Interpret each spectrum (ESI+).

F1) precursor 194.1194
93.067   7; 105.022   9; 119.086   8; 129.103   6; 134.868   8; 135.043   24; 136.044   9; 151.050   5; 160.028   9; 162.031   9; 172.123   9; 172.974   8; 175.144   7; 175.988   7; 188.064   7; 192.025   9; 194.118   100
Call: Ion formula C11H16NO2+; adduct and structure open. A better scan would help confirm this. Observed at 0.6 min.

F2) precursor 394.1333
102.054   7 C4H8NO2+; 112.043   6; 125.025   6; 126.054   6 C6H8NO2+; 136.039   17 C7H6NO2+; 145.048   11; 149.017   8; 152.068   7; 179.035   14 C9H7O4+; 182.046   23; 192.058   6; 196.061   25 C9H10NO4+; 197.047   9; 228.904   7; 230.002   8; 234.997   6; 238.074   14; 262.011   9; 298.092   18 C13H16NO7+; 303.183   9; 316.102   30 C13H18NO8+; 316.994   8; 326.009   7; 332.979   10; 340.100   7; 348.416   10; 350.362   6; 354.002   8; 358.062   10; 358.114   100 C15H20NO9+; 359.116   18; 376.081   6; 376.127   37 C15H22NO10+; 377.205   8; 386.923   9; 394.133   8 C15H24NO11+ precursor
Call: Ion formula probably C15H24NO11+. A better scan would help confirm this. Observed at 0.8 min.
Ranked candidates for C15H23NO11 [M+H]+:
CC(=O)NC(C(O)CC(=O)C(=O)O)C(O)C(O)C(COC(C)=O)OC(C)=O, p=0.12
CC(=O)NC1C(O)CC(O)(C(=O)O)OC1C(O)C(COC(C)=O)OC(C)=O, p=0.10
CC(=O)NC1C(O)CC(O)(C(=O)O)OC1C(OC(C)=O)C(O)COC(C)=O, p=0.06
something else, p=0.72

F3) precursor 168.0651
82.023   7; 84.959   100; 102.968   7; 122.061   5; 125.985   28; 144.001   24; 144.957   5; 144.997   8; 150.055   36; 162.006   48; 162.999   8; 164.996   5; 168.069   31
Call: Ion formula probably C8H10NO3+. This ion alone may not settle the call. Some main peaks are unassigned, so the spectrum may be mixed. Observed at 1.7 min.

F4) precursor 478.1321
99.985   4; 131.020   4; 158.089   4; 167.119   3; 169.093   5; 200.101   5; 210.102   3; 214.092   7 C6H16NO7+; 228.101   4 C14H14NO2+; 238.082   5; 256.098   13 C15H14NO3+; 257.105   9; 258.111   7 C15H16NO3+; 265.936   4; 284.092   13 C16H14NO4+; 302.039   3; 302.103   100 C16H16NO5+; 303.109   10 C13H19O8+; 324.049   3; 357.690   3; 360.041   3; 363.238   3; 393.906   4; 397.417   3; 397.955   4; 415.025   5; 423.460   3; 434.883   5; 444.014   3; 444.829   3; 445.468   4; 457.532   4; 467.683   4; 473.543   4; 476.495   4; 478.138   22 C22H24NO11+ precursor
Call: Ion formula C22H24NO11+; adduct and structure open. A better scan would help confirm this. Observed at 2.9 min.

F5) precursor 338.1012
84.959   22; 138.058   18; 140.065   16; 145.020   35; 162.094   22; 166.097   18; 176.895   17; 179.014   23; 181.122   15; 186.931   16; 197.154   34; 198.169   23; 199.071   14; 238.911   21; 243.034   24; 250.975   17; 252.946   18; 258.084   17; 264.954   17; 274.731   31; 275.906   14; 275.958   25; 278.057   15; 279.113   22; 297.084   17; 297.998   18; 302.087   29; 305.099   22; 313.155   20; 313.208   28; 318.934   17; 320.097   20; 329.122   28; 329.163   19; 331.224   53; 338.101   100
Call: Ion formula probably C17H17NNaO5+. This ion alone may not settle the call. Observed at 3.2 min.

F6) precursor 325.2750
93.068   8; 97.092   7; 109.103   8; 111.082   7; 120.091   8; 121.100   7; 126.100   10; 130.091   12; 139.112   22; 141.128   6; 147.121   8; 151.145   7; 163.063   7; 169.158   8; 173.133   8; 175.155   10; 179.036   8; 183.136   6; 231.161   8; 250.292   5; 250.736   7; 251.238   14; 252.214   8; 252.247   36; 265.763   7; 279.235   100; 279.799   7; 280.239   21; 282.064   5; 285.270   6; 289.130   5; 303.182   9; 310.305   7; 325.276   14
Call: Ion formula C20H37O3+; adduct and structure open. A better scan would help confirm this. Some main peaks are unassigned, so the spectrum may be mixed. Observed at 7.3 min.

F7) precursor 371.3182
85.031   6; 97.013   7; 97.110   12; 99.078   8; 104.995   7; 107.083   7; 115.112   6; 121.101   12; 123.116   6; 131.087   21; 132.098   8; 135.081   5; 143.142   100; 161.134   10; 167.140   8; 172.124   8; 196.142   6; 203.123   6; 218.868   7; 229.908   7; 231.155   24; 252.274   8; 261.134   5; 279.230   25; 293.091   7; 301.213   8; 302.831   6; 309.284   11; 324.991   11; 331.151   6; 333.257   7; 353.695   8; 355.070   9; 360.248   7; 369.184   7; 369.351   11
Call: Ion formula probably C22H43O4+. A better scan would help confirm this. Observed at 7.5 min.

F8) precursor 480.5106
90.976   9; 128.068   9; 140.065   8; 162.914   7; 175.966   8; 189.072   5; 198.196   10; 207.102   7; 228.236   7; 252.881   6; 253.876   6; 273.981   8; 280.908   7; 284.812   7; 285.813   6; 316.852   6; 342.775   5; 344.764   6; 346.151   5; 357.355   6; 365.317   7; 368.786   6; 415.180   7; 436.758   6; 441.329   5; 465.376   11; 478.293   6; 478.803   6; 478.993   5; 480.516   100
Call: Ion formula probably C32H66NO+. A better scan would help confirm this. Observed at 8.9 min.

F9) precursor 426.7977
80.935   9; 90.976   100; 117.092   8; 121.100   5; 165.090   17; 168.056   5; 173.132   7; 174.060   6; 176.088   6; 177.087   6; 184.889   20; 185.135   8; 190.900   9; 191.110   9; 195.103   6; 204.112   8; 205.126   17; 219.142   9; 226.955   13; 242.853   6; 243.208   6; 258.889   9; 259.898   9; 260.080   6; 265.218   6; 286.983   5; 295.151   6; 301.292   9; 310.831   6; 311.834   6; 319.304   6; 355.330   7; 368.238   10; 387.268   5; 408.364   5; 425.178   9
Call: Small ions: 173.132 C13H17+, 117.092 C6H13O2+. Observed at 9.2 min.

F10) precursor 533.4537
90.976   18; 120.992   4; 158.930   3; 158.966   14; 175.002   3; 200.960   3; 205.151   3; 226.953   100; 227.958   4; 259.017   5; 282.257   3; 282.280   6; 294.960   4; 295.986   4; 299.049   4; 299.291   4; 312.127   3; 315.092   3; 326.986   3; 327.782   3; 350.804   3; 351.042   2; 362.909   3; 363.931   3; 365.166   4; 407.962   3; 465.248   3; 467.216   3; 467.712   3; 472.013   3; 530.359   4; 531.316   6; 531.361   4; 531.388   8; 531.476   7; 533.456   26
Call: Ion formula probably C29H61N2O6+. A better scan would help confirm this. Some main peaks are unassigned, so the spectrum may be mixed. Observed at 10.5 min.

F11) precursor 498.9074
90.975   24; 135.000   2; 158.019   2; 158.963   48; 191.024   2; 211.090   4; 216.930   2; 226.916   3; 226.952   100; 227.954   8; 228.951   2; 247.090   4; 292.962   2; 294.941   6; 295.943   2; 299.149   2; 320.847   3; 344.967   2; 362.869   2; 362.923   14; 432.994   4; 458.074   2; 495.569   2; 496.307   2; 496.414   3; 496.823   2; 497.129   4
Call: Reads as inorganic or metal-containing ion. Observed at 10.5 min.

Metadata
Source: Homo sapiens
Acquired on: impact
Sample: method: C18 reverse phase, ESI positive, Maxis Impact HD; material: feces; clinical group: healthy; time: day 6; extract: ethanol-water (9:1)
Study: Malawi Legume Study
MassIVE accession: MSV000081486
